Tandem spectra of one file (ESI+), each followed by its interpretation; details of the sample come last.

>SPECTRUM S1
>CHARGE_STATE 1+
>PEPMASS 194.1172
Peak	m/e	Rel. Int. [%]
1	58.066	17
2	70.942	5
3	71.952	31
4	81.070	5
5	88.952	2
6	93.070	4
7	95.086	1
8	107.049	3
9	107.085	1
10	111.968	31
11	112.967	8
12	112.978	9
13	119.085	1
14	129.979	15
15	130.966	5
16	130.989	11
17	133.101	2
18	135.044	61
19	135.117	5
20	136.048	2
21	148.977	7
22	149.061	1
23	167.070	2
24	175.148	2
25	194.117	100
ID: Likely formula C11H16NO2 ([M]+, ion C11H16NO2+). RT 350 s.

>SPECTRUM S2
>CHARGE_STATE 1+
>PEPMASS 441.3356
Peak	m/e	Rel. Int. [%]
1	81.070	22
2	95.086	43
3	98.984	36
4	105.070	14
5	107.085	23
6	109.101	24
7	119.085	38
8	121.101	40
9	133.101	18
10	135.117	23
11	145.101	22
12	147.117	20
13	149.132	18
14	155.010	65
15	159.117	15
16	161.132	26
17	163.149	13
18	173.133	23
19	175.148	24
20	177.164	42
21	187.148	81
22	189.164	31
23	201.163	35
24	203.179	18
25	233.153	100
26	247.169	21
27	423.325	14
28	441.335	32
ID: Ion formula C29H45O3+; adduct and structure open. This scan alone may not settle the call. (p = 0.98). RT 351 s.
Possible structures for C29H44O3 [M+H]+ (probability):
  Akebonic Acid, C=C1CCC2(C(=O)O)CCC3(C)C(=CCC4C5(C)CCC(O)C(C)(C)C5CCC43C)C2C1, p=11%
  something else, p=89%
Peak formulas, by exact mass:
  m/z 81.070 C6H9+
  m/z 95.086 C7H11+
  m/z 105.070 C8H9+
  m/z 107.085 C8H11+
  m/z 109.101 C8H13+
  m/z 119.085 C9H11+
  m/z 121.101 C9H13+
  m/z 133.101 C10H13+
  m/z 135.117 C10H15+
  m/z 145.101 C11H13+
  m/z 147.117 C11H15+
  m/z 149.132 C11H17+
  m/z 159.117 C12H15+
  m/z 161.132 C12H17+
  m/z 163.149 C12H19+
  m/z 173.133 C13H17+
  m/z 175.148 C13H19+
  m/z 177.164 C13H21+
  m/z 187.148 C14H19+
  m/z 189.164 C14H21+
  m/z 201.163 C15H21+
  m/z 203.179 C15H23+
  m/z 233.153 C15H21O2+
  m/z 247.169 C16H23O2+
  m/z 423.325 C29H43O2+ (loss of H2O)
  m/z 441.335 C29H45O3+ precursor

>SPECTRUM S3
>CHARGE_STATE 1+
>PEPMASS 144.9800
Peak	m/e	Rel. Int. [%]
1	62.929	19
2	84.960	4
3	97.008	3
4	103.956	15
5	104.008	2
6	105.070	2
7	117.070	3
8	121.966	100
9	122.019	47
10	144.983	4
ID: Likely inorganic or metal-containing ion. (p = 0.80). RT 351 s.

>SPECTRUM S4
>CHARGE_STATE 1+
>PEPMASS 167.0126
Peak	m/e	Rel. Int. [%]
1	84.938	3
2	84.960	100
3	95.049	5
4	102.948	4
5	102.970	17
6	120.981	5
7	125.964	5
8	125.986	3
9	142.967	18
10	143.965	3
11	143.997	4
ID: Likely inorganic or metal-containing ion. (p = 0.80). RT 352 s.

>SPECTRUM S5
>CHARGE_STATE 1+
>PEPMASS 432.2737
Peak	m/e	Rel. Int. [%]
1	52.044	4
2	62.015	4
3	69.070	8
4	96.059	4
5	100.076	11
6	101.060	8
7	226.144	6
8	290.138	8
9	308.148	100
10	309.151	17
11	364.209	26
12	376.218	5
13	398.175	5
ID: Best ion formula, uncertain: C25H38NO5+. (p = 0.50). RT 357 s.
Peak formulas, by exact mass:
  m/z 69.070 C5H9+
  m/z 100.076 C5H10NO+
  m/z 101.060 C5H9O2+
  m/z 226.144 C12H20NO3+
  m/z 290.138 C16H20NO4+
  m/z 308.148 C16H22NO5+

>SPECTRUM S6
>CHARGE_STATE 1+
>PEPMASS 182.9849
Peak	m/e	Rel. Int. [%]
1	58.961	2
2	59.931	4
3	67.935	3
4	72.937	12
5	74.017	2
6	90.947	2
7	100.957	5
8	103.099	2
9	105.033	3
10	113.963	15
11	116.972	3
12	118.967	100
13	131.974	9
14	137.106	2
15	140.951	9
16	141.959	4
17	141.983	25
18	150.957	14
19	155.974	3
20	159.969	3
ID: Likely inorganic or metal-containing ion. (p = 0.80). RT 359 s.

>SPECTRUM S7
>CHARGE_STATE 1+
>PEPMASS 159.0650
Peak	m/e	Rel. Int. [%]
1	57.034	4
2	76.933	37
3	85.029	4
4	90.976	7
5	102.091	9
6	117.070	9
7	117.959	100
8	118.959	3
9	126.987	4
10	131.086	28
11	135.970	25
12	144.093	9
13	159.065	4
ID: Likely inorganic or metal-containing ion. This scan alone may not settle the call. (p = 0.78). RT 364 s.

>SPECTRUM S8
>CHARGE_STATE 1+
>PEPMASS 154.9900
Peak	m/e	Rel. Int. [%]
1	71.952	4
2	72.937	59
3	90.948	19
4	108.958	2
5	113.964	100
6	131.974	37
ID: Likely inorganic or metal-containing ion. (p = 0.80). RT 365 s.

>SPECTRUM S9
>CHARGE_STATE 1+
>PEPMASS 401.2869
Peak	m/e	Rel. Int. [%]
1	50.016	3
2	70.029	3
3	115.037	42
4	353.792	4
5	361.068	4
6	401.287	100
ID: Likely formula C20H42O6 ([M+Na]+, ion C20H42NaO6+). This scan alone may not settle the call. (p = 0.80). RT 365 s.
Peak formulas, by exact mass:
  m/z 115.037 C3H8NaO3+
  m/z 401.287 C20H42NaO6+ precursor

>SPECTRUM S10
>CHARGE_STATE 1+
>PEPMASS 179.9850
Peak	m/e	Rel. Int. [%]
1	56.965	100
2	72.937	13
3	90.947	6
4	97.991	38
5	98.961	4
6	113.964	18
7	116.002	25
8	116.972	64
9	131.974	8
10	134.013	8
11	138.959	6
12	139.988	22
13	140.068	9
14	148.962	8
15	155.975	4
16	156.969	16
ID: Likely inorganic or metal-containing ion. (p = 0.80). RT 368 s.

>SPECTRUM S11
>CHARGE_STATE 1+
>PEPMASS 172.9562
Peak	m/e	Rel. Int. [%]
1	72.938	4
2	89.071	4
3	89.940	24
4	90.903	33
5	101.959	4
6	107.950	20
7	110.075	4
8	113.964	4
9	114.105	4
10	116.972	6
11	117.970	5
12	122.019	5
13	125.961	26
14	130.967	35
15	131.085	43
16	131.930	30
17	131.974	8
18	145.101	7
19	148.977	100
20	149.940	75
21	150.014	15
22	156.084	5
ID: Likely inorganic or metal-containing ion. (p = 0.80). RT 370 s.

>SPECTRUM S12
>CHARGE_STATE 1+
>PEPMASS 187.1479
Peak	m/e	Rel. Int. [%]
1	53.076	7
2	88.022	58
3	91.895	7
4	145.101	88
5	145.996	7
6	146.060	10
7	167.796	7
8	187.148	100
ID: Best ion formula, uncertain: C14H19+. (p = 0.77). RT 373 s.
Peak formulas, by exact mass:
  m/z 145.101 C11H13+ (loss of C3H6)
  m/z 187.148 C14H19+ precursor

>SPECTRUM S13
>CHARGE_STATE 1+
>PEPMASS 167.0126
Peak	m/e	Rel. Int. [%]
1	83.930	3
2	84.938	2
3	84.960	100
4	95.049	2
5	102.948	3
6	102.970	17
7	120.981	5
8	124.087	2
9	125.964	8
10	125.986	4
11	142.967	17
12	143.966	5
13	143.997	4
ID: Likely inorganic or metal-containing ion. (p = 0.80). RT 373 s.

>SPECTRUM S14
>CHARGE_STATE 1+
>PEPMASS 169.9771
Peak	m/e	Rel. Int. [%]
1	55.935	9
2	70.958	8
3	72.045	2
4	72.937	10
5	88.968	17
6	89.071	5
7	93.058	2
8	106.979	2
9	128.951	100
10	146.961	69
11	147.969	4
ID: Likely inorganic or metal-containing ion. (p = 0.80). RT 374 s.

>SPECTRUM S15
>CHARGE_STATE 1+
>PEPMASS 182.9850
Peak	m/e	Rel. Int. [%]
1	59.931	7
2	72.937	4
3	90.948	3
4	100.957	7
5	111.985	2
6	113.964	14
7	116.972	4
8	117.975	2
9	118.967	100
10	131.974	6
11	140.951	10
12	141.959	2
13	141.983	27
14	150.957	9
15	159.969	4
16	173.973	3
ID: Likely inorganic or metal-containing ion. (p = 0.80). RT 380 s.

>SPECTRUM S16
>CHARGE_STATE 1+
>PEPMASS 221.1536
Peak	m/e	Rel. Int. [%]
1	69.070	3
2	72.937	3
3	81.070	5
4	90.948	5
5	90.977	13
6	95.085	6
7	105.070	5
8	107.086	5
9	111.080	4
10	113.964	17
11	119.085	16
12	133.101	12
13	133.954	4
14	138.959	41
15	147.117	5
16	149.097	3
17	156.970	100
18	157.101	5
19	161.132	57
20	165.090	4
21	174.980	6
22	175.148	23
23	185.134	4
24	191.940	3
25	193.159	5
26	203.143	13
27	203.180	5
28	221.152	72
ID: Mass differences fit H2O to 203.143, CH2O2 to 175.148, C2H4O2 to 161.132. By mass alone: 161.132 C12H17+, 147.117 C11H15+, 133.101 C10H13+, 119.085 C9H11+, 95.085 C7H11+, 81.070 C6H9+. RT 381 s.

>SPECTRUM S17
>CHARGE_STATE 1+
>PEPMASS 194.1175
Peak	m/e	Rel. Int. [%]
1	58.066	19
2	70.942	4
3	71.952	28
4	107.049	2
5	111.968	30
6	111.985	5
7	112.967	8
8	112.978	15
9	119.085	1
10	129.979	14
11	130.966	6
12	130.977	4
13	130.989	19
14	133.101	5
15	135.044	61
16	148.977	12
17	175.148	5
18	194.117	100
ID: Likely formula C11H16NO2 ([M]+, ion C11H16NO2+). RT 383 s.

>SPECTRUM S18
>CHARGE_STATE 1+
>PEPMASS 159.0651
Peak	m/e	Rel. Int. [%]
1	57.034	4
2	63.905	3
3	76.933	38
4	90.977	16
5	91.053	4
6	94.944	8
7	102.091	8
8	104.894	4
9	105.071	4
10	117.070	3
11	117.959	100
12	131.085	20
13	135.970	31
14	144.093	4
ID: Likely inorganic or metal-containing ion. This scan alone may not settle the call. (p = 0.78). RT 386 s.

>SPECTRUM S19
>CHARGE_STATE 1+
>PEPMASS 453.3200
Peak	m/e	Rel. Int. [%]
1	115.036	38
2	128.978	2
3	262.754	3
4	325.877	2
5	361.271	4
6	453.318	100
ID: Likely formula C24H46O6 ([M+Na]+, ion C24H46NaO6+). This scan alone may not settle the call. (p = 0.80). RT 392 s.
Peak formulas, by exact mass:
  m/z 115.036 C3H8NaO3+
  m/z 128.978 C2H2NaO5+
  m/z 361.271 C21H38NaO3+ (loss of C3H8O3)
  m/z 453.318 C24H46NaO6+ precursor

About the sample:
Organism or sample type: Rattus norvegicus
Mass spectrometer: Q Exactive
Extract: 50% MeOH
Method: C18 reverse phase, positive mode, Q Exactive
Setting: site MI
Material: cecum
Dataset: CMI - SEED - Cecum Metabolomics
Tags: rat, cecum, SEED, CMI
Accession: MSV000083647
